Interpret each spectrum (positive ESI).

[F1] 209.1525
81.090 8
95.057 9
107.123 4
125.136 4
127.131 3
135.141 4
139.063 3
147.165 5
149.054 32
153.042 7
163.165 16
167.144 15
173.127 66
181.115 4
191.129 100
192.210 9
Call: The ion is C13H21O2+. This scan alone may not settle the call. Some main peaks are unassigned, so the spectrum may be mixed. Observed at 28.8 min.

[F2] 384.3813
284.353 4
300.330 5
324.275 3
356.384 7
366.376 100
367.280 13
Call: Best ion formula, uncertain: C24H50NO2+. Observed at 28.8 min.

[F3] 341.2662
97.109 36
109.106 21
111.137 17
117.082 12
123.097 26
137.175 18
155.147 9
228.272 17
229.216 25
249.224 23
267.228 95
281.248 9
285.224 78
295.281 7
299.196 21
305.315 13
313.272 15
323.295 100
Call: The ion is C20H37O4+. This scan alone may not settle the call. Observed at 29.0 min.

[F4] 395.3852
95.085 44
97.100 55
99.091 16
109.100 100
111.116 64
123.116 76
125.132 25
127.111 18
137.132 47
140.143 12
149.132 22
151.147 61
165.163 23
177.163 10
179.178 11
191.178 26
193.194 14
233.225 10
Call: Ion C26H51O2+, likely [M+H]+ of C26H50O2; structure open. (p = 0.80). Observed at 29.0 min.
Peak assignments: m/z 193.194 C14H25+; m/z 191.178 C14H23+; m/z 179.178 C13H23+; m/z 177.163 C13H21+; m/z 165.163 C12H21+; m/z 151.147 C11H19+; m/z 149.132 C11H17+; m/z 137.132 C10H17+; m/z 127.111 C8H15O+; m/z 125.132 C9H17+; m/z 123.116 C9H15+; m/z 111.116 C8H15+; m/z 109.100 C8H13+; m/z 97.100 C7H13+; m/z 95.085 C7H11+

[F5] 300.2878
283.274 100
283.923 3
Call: The ion is C18H38NO2+. Observed at 29.0 min.

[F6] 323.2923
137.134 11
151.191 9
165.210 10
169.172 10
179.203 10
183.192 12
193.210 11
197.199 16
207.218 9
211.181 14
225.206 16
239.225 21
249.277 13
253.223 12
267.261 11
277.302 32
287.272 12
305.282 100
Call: The ion is C21H39O2+. Some main peaks are unassigned, so the spectrum may be mixed. Observed at 29.1 min.

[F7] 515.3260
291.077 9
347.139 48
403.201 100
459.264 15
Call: Ion C31H48O4P+, likely [M+H]+ of C31H47O4P; structure open. (p = 0.85). Observed at 29.1 min.
Peak assignments: m/z 459.264 C27H40O4P+ (loss of C4H8); m/z 403.201 C23H32O4P+; m/z 347.139 C19H24O4P+; m/z 291.077 C15H16O4P+

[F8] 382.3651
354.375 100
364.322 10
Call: Best ion formula, uncertain: C24H48NO2+. This scan alone may not settle the call. Observed at 29.2 min.

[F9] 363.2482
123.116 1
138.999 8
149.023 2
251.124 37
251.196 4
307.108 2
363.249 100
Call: Likely Bis(2-ethylhexyl), CCCCC(CC)COC(=O)C=CC(=O)OCC(CC)CCCC or a close isomer (C20H36O4, [M+Na]+). Class: Fatty Acyls. (p = 0.76). Observed at 29.2 min.
Peak assignments: m/z 363.249 C20H36NaO4+ (precursor); m/z 251.196 C14H28NaO2+; m/z 251.124 C12H20NaO4+; m/z 138.999 C4H4NaO4+
Candidates for C20H36O4 [M+Na]+, with the chance of each: Bis(2-ethylhexyl), CCCCC(CC)COC(=O)C=CC(=O)OCC(CC)CCCC, p=25%; 2-Butenedioic acid (2Z)-, dioctyl ester, CCCCCCCCOC(=O)C=CC(=O)OCCCCCCCC, p=7%; bis(6-methylheptyl) (Z)-but-2-enedioate, CC(C)CCCCCOC(=O)C=CC(=O)OCCCCCC(C)C, p=3%; not listed, p=65%

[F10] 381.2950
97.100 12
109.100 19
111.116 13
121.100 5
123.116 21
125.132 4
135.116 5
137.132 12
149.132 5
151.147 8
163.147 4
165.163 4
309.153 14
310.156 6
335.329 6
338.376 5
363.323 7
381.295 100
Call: Best ion formula, uncertain: C21H42NaO4+. (p = 0.78). Observed at 29.2 min.
Peak assignments: m/z 381.295 C21H42NaO4+ (precursor); m/z 165.163 C12H21+; m/z 163.147 C12H19+; m/z 151.147 C11H19+; m/z 149.132 C11H17+; m/z 137.132 C10H17+; m/z 135.116 C10H15+; m/z 125.132 C9H17+; m/z 123.116 C9H15+; m/z 121.100 C9H13+; m/z 111.116 C8H15+; m/z 109.100 C8H13+; m/z 97.100 C7H13+

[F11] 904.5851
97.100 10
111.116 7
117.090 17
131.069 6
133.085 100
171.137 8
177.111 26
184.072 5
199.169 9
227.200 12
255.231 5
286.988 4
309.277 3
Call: Low-mass fragments fit 171.137 C10H19O2+, 133.085 C6H13O3+, 131.069 C6H11O3+, 117.090 C6H13O2+, 111.116 C8H15+, 97.100 C7H13+. Possible markers: 133.085 (polyethylene glycol unit). No confident formula. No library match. Observed at 29.3 min.

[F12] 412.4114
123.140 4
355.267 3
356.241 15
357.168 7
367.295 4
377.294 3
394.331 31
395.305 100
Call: Best ion formula, uncertain: C26H54NO2+. This scan alone may not settle the call. Some main peaks are unassigned, so the spectrum may be mixed. Observed at 29.5 min.

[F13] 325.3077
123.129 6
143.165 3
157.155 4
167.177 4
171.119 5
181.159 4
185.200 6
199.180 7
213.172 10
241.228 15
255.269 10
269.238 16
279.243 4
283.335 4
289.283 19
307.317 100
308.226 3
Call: Best ion formula, uncertain: C21H41O2+. This scan alone may not settle the call. Some main peaks are unassigned, so the spectrum may be mixed. Observed at 29.6 min.

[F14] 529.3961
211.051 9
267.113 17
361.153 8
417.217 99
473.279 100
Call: Best ion formula, uncertain: C32H53N2O4+. Another ion of the same compound would help confirm this. Some main peaks are unassigned, so the spectrum may be mixed. Observed at 29.7 min.

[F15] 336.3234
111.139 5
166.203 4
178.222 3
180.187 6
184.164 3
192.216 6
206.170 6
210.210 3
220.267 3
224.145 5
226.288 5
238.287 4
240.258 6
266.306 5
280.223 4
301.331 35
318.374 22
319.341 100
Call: The ion is C22H42NO+. This scan alone may not settle the call. Some main peaks are unassigned, so the spectrum may be mixed. Observed at 29.7 min.

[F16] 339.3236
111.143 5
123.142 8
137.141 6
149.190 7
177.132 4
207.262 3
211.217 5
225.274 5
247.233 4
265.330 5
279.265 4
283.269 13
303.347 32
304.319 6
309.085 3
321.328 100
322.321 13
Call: Best ion formula, uncertain: C22H43O2+. Some main peaks are unassigned, so the spectrum may be mixed. Observed at 29.9 min.

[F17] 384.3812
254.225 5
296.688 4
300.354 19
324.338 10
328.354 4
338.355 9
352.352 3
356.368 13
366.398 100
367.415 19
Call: Best ion formula, uncertain: C24H50NO2+. Observed at 30.0 min.

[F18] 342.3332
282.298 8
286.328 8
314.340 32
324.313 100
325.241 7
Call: Best ion formula, uncertain: C21H44NO2+. This scan alone may not settle the call. Observed at 30.1 min.

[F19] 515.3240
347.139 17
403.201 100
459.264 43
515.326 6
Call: Ion C31H48O4P+, likely [M+H]+ of C31H47O4P; structure open. (p = 0.85). Observed at 30.2 min.
Peak assignments: m/z 515.326 C31H48O4P+ (precursor); m/z 459.264 C27H40O4P+ (loss of C4H8); m/z 403.201 C23H32O4P+; m/z 347.139 C19H24O4P+

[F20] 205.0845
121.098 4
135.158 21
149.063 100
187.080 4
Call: Best ion formula, uncertain: C12H13O3+. Some main peaks are unassigned, so the spectrum may be mixed. Observed at 30.2 min.

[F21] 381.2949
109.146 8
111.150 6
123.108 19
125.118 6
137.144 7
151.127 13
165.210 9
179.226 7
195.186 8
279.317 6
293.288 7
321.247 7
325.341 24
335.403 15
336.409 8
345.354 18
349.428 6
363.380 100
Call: Best ion formula, uncertain: C21H42NaO4+. This scan alone may not settle the call. Observed at 30.3 min.

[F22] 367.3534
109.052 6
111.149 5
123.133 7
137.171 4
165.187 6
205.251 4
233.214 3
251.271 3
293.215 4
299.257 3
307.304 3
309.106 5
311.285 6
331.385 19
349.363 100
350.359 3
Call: The ion is C24H47O2+. This scan alone may not settle the call. Some main peaks are unassigned, so the spectrum may be mixed. Observed at 30.4 min.

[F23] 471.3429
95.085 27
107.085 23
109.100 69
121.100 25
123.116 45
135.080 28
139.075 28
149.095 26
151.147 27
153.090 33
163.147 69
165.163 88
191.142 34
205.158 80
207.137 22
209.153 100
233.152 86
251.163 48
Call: Ion C30H47O4+, likely [M+H]+ of C30H46O4; structure open. (p = 0.81). Observed at 30.4 min.
Peak assignments: m/z 251.163 C15H23O3+; m/z 233.152 C15H21O2+; m/z 209.153 C13H21O2+; m/z 207.137 C13H19O2+; m/z 205.158 C14H21O+; m/z 191.142 C13H19O+; m/z 165.163 C12H21+; m/z 163.147 C12H19+; m/z 153.090 C9H13O2+; m/z 151.147 C11H19+; m/z 149.095 C10H13O+; m/z 139.075 C8H11O2+; m/z 135.080 C9H11O+; m/z 123.116 C9H15+; m/z 121.100 C9H13+; m/z 109.100 C8H13+; m/z 107.085 C8H11+; m/z 95.085 C7H11+

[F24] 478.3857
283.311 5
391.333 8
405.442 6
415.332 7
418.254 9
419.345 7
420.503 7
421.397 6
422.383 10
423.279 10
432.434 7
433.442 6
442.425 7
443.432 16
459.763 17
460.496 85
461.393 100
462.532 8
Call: Best ion formula, uncertain: C29H52NO4+. This scan alone may not settle the call. Some main peaks are unassigned, so the spectrum may be mixed. Observed at 30.6 min.

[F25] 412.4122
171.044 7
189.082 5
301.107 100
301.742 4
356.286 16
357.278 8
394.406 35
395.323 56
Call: Best ion formula, uncertain: C26H54NO2+. Some main peaks are unassigned, so the spectrum may be mixed. Observed at 30.6 min.

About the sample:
Source: Homo sapiens
MS platform: LTQ Orbitrap Velos
Time: 24 h
Extract: MPLEx chloroform phase (lipids)
Treatment: mock infection
Material: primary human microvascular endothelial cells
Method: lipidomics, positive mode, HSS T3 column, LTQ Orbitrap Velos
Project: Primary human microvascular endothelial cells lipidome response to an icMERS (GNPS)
Keywords: omics, lipidomics, MERS-CoV
